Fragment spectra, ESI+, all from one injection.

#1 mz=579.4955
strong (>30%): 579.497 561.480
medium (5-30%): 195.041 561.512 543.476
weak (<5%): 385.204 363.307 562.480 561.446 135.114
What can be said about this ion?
Best ion formula, uncertain: C36H67O5+. This scan alone may not settle the call. It comes off at 3.1 min.

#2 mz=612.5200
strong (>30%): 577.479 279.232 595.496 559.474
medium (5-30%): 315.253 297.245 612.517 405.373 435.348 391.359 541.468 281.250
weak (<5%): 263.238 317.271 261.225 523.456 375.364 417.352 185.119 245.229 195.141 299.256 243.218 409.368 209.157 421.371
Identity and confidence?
Composition C36H70NO6+; not identified further. It comes off at 2.7 min.

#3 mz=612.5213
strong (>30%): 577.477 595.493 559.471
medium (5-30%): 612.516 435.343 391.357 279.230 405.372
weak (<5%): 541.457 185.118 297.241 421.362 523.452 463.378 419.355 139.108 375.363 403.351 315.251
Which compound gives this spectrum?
Best ion formula, uncertain: C36H70NO6+. This ion alone may not settle the call. It comes off at 2.2 min.

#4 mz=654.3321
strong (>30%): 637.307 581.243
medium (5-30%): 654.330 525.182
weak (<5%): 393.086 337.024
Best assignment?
[M+NH4]+ of C33H50O8P2; best candidate, uncertain: CC(C)(C)c1ccc(OP2(=O)OCC3(CO2)COP(=O)(Oc2ccc(C(C)(C)C)cc2C(C)(C)C)OC3)c(C(C)(C)C)c1. It comes off at 2.8 min.
Ranked candidates for C33H50O8P2 [M+NH4]+: CC(C)(C)c1ccc(OP2(=O)OCC3(CO2)COP(=O)(Oc2ccc(C(C)(C)C)cc2C(C)(C)C)OC3)c(C(C)(C)C)c1 63%; not listed 37%

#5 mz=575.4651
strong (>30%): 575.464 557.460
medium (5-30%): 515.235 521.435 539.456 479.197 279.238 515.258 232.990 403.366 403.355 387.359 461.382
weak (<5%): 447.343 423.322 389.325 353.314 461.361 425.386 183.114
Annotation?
Best ion formula, uncertain: C36H63O5+. It comes off at 2.7 min.

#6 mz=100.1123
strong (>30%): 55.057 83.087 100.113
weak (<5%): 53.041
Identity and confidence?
Composition C6H14N+; not identified further. It comes off at 3.2 min.

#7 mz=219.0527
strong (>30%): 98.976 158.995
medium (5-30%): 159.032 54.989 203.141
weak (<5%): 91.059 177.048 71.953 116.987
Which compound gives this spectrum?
Likely metal adduct ion. It comes off at 3.2 min.

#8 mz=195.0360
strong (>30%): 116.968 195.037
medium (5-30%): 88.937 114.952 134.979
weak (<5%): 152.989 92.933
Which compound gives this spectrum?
Likely inorganic or metal-containing ion. It comes off at 2.2 min.

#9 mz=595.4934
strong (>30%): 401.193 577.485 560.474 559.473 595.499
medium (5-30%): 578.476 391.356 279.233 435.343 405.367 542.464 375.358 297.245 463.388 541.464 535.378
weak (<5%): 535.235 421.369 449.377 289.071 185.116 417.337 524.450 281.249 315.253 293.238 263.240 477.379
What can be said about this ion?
Composition C36H67O6+; not identified further. This scan alone may not settle the call. It comes off at 2.6 min.

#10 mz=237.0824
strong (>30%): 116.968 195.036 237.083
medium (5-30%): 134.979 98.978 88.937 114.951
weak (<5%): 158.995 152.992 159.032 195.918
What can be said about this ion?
Probably not a sample metabolite as such: calcium adduct ion, CaC8H21O3S+. It comes off at 1.0 min.

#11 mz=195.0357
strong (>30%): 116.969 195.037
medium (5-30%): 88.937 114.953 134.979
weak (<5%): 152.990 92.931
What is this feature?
Likely inorganic or metal-containing ion. It comes off at 3.1 min.

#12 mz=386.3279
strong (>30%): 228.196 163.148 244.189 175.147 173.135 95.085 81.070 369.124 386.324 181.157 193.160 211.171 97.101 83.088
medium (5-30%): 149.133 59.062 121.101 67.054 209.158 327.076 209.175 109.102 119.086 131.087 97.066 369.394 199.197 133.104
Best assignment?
Small ions: 163.148 C12H19+, 149.133 C11H17+, 121.101 C9H13+, 109.102 C8H13+, 97.101 C7H13+, 95.085 C7H11+, 81.070 C6H9+, 67.054 C5H7+. It comes off at 3.4 min.

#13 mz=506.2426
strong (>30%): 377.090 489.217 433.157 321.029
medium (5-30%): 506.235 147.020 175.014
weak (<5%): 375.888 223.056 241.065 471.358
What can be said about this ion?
Likely formula C23H38O7P2 ([M+NH4]+, ion C23H42NO7P2+). It comes off at 2.3 min.
Ranked candidates for C23H38O7P2 [M+NH4]+: CC(C)(C)c1cc(C(C)(C)C)c(OP2OCC3(CO2)COP(=O)(O)OC3)c(C(C)(C)C)c1 (in silico) 18%; not listed 82%

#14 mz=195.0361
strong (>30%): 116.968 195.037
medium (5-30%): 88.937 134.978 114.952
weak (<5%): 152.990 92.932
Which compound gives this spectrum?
Likely inorganic or metal-containing ion. It comes off at 2.9 min.

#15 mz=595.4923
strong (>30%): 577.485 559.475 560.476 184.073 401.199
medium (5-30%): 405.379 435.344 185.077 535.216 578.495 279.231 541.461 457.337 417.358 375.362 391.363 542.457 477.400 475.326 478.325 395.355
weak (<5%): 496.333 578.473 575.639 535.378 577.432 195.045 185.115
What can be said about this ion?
Losses from the precursor: H2O to 577.485, 2 H2O to 559.475. It comes off at 2.1 min.

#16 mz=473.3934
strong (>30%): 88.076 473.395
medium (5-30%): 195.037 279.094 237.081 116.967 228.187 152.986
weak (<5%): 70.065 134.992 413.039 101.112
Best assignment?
Ranked ion formulas (unconfirmed): C26H53N2O5+ 0.12. Small ions: 88.076 C4H10NO+. It comes off at 3.4 min.

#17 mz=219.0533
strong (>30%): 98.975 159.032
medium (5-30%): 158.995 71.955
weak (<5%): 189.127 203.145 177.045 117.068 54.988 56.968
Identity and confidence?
Likely metal adduct ion. It comes off at 1.2 min.

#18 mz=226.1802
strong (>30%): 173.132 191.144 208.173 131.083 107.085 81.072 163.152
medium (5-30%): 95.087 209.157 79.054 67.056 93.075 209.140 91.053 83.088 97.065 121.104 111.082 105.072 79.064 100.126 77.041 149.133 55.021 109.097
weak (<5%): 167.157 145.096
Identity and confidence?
Losses from the precursor: H2O + NH3 to 191.144. Small ions: 149.133 C11H17+, 111.082 C7H11O+, 107.085 C8H11+, 95.087 C7H11+, 79.054 C6H7+. It comes off at 3.2 min.

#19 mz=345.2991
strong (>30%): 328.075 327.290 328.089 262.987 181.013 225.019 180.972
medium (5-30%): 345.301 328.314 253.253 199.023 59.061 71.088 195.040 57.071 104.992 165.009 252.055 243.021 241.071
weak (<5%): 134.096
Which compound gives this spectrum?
Best ion formula, uncertain: C20H41O4+. Some main peaks are unassigned, so the spectrum may be mixed. It comes off at 3.4 min.

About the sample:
Organism or sample type: Homo sapiens
Method: positive mode QTOF
Material: fasted plasma
Clinical group: bipolar disorder (type I)
Project: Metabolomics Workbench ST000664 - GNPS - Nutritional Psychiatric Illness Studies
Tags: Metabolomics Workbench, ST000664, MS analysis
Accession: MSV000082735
